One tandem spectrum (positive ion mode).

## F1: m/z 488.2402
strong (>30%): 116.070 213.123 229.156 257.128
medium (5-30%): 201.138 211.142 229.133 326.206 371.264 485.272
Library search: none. No confident formula. Small ions: 116.070 C5H10NO2+. Elutes at 5.8 min.

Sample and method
Source: Photorhabdus or Xenorhabdus
MS platform: impact
Preparation in this study: Bacterial cultures grown in two media, extracted with methanol, analysed by LC-MS/MS on a Bruker impact qTOF.
This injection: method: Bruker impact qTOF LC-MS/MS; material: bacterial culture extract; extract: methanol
Data set: PhotoXeno Thai screen
Accession: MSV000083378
